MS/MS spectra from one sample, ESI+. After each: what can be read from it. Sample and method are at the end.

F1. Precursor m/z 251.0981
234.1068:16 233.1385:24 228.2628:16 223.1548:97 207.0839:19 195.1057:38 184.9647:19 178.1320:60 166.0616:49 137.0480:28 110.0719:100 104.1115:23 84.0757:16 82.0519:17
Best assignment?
Best ion formula, uncertain: C10H16N2NaO4+. Another ion of the same compound would help confirm this. tR 88 s.

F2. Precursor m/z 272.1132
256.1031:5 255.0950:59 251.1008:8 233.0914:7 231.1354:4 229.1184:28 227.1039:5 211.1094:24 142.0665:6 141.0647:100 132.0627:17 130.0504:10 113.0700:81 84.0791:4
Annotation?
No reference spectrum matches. No confident formula. Low-mass fragments fit 141.0647 C6H9N2O2+, 113.0700 C5H9N2O+. tR 89 s.

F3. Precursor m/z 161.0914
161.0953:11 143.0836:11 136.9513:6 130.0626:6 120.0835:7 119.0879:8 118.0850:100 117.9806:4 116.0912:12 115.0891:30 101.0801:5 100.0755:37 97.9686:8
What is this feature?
[M+H]+ of C6H12N2O3; best candidate, uncertain: N-carbamoyl-valine, CC(C)C(NC(N)=O)C(=O)O. The call may need more than this one scan. tR 97 s.
Ranked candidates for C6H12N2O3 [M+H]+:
52% N-carbamoyl-valine, CC(C)C(NC(N)=O)C(=O)O
48% other
Annotated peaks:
100.0755 = C5H10NO+
118.0850 = C5H12NO2+

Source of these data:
Organism: Homo sapiens
Instrument: maXis
Study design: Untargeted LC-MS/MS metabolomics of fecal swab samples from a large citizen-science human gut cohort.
Material: feces
Clinical group: unhealthy (not otherwise specified)
Extract: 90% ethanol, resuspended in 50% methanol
Dataset: AmericanGut3K dataset
